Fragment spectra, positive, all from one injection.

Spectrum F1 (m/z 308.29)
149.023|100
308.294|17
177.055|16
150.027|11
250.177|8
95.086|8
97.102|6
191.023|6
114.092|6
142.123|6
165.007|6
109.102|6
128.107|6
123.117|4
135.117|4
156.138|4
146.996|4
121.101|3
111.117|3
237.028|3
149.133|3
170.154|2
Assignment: By mass alone: 97.102 C7H13+, 95.086 C7H11+. RT = 34.4 min

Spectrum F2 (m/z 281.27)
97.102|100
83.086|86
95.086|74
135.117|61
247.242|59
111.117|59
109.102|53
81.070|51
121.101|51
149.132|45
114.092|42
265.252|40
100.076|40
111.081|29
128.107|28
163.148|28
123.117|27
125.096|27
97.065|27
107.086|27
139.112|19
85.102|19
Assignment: By mass alone: 81.070 C6H9+. RT = 34.5 min

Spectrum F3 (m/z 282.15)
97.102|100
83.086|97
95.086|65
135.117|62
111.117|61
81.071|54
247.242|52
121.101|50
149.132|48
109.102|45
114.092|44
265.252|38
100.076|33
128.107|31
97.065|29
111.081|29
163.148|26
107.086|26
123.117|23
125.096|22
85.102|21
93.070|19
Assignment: By mass alone: 149.132 C11H17+, 135.117 C10H15+, 128.107 C7H14NO+, 123.117 C9H15+, 121.101 C9H13+, 114.092 C6H12NO+, 111.117 C8H15+, 111.081 C7H11O+, 109.102 C8H13+, 107.086 C8H11+, 100.076 C5H10NO+, 97.102 C7H13+, 97.065 C6H9O+, 95.086 C7H11+, 93.070 C7H9+, 85.102 C6H13+, 83.086 C6H11+, 81.071 C6H9+. RT = 34.5 min

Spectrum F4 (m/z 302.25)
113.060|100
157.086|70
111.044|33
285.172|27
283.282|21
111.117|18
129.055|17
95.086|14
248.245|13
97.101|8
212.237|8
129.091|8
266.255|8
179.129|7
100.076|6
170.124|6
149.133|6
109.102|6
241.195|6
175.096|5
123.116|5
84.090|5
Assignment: By mass alone: 111.117 C8H15+, 109.102 C8H13+, 100.076 C5H10NO+, 97.101 C7H13+, 95.086 C7H11+. RT = 34.4 min

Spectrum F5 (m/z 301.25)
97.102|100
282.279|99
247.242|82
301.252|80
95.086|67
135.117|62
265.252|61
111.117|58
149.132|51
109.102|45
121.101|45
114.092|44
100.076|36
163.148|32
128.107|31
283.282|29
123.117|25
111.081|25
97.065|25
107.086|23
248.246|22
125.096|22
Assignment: By mass alone: 163.148 C12H19+, 149.132 C11H17+, 135.117 C10H15+, 128.107 C7H14NO+, 125.096 C8H13O+, 123.117 C9H15+, 121.101 C9H13+, 114.092 C6H12NO+, 111.117 C8H15+, 111.081 C7H11O+, 109.102 C8H13+, 107.086 C8H11+, 100.076 C5H10NO+, 97.102 C7H13+, 97.065 C6H9O+, 95.086 C7H11+. RT = 34.4 min

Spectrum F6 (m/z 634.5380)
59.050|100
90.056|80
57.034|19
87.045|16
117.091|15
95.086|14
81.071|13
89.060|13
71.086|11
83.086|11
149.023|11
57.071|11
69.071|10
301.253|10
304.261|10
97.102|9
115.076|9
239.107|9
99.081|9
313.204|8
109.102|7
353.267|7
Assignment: By mass alone: 117.091 C6H13O2+, 115.076 C6H11O2+, 109.102 C8H13+, 99.081 C6H11O+, 97.102 C7H13+, 95.086 C7H11+, 90.056 C3H8NO2+, 89.060 C4H9O2+, 87.045 C4H7O2+, 83.086 C6H11+, 81.071 C6H9+, 71.086 C5H11+, 69.071 C5H9+, 59.050 C3H7O+, 57.071 C4H9+, 57.034 C3H5O+. RT = 34.6 min

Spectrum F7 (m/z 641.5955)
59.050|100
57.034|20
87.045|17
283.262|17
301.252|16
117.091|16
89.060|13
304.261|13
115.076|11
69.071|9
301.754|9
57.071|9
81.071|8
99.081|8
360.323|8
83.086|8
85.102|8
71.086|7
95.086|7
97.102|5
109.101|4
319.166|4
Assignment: By mass alone: 117.091 C6H13O2+, 115.076 C6H11O2+, 99.081 C6H11O+, 95.086 C7H11+, 89.060 C4H9O2+, 87.045 C4H7O2+, 85.102 C6H13+, 83.086 C6H11+, 81.071 C6H9+, 71.086 C5H11+, 69.071 C5H9+, 59.050 C3H7O+, 57.034 C3H5O+. RT = 34.6 min

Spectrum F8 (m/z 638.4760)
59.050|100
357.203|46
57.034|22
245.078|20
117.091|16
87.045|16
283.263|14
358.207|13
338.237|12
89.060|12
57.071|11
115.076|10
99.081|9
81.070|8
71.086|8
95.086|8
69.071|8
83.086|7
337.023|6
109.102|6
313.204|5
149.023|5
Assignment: By mass alone: 117.091 C6H13O2+, 115.076 C6H11O2+, 109.102 C8H13+, 99.081 C6H11O+, 95.086 C7H11+, 89.060 C4H9O2+, 87.045 C4H7O2+, 83.086 C6H11+, 81.070 C6H9+, 71.086 C5H11+, 69.071 C5H9+, 59.050 C3H7O+. RT = 34.4 min

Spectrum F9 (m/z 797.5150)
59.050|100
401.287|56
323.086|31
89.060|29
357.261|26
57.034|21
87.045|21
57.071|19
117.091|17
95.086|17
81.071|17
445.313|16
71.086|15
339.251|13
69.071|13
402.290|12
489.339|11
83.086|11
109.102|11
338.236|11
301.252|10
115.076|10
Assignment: By mass alone: 117.091 C6H13O2+, 115.076 C6H11O2+, 109.102 C8H13+, 95.086 C7H11+, 89.060 C4H9O2+, 87.045 C4H7O2+, 83.086 C6H11+, 81.071 C6H9+, 71.086 C5H11+, 69.071 C5H9+, 59.050 C3H7O+. RT = 34.5 min

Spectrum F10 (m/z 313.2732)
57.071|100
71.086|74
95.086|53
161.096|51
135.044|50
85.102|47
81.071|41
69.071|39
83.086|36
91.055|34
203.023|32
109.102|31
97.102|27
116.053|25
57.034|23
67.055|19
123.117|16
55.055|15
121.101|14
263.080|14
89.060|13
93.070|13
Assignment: By mass alone: 123.117 C9H15+, 109.102 C8H13+, 97.102 C7H13+, 95.086 C7H11+, 93.070 C7H9+, 91.055 C7H7+, 89.060 C4H9O2+, 85.102 C6H13+, 83.086 C6H11+, 81.071 C6H9+, 71.086 C5H11+, 69.071 C5H9+, 67.055 C5H7+, 57.071 C4H9+, 57.034 C3H5O+, 55.055 C4H7+. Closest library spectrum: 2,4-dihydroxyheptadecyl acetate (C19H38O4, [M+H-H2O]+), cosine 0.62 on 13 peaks; too weak to name it. RT = 34.6 min

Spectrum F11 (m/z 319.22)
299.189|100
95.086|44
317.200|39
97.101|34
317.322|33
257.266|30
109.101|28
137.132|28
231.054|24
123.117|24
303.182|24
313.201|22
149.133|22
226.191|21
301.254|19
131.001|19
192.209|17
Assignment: By mass alone: 149.133 C11H17+, 123.117 C9H15+, 109.101 C8H13+, 97.101 C7H13+, 95.086 C7H11+. RT = 34.5 min

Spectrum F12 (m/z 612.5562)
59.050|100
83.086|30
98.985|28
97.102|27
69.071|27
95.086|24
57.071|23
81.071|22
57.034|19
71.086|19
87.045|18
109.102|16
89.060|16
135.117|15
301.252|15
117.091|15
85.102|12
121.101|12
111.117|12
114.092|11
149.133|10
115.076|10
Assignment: By mass alone: 149.133 C11H17+, 135.117 C10H15+, 121.101 C9H13+, 117.091 C6H13O2+, 115.076 C6H11O2+, 114.092 C6H12NO+, 111.117 C8H15+, 109.102 C8H13+, 97.102 C7H13+, 95.086 C7H11+, 89.060 C4H9O2+, 87.045 C4H7O2+, 85.102 C6H13+, 83.086 C6H11+, 81.071 C6H9+, 71.086 C5H11+, 69.071 C5H9+, 59.050 C3H7O+, 57.071 C4H9+. RT = 34.5 min

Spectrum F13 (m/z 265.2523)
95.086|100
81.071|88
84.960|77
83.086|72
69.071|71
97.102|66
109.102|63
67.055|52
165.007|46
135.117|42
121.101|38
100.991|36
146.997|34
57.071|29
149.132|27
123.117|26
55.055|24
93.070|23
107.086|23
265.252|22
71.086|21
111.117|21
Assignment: By mass alone: 149.132 C11H17+, 135.117 C10H15+, 123.117 C9H15+, 121.101 C9H13+, 111.117 C8H15+, 109.102 C8H13+, 107.086 C8H11+, 97.102 C7H13+, 95.086 C7H11+, 93.070 C7H9+, 83.086 C6H11+, 81.071 C6H9+, 71.086 C5H11+, 69.071 C5H9+, 67.055 C5H7+, 57.071 C4H9+. RT = 34.6 min

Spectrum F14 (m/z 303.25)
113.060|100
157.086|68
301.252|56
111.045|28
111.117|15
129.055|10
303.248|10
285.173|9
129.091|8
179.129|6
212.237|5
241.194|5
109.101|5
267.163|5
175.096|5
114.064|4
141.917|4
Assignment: Unassigned. RT = 34.4 min

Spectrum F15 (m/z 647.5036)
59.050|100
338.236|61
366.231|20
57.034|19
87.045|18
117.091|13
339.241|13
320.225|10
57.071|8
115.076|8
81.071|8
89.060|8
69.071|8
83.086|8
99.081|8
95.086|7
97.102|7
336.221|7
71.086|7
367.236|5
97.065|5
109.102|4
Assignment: By mass alone: 117.091 C6H13O2+, 115.076 C6H11O2+, 99.081 C6H11O+, 97.102 C7H13+, 95.086 C7H11+, 89.060 C4H9O2+, 87.045 C4H7O2+, 83.086 C6H11+, 81.071 C6H9+, 71.086 C5H11+, 69.071 C5H9+, 59.050 C3H7O+, 57.071 C4H9+, 57.034 C3H5O+. RT = 34.6 min

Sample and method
Source: Theonella swinhoei
Mass spectrometer: Q Exactive
Preparation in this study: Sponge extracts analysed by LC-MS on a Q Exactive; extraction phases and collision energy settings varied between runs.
Dataset: Theonella swinhoei (white chemotype)
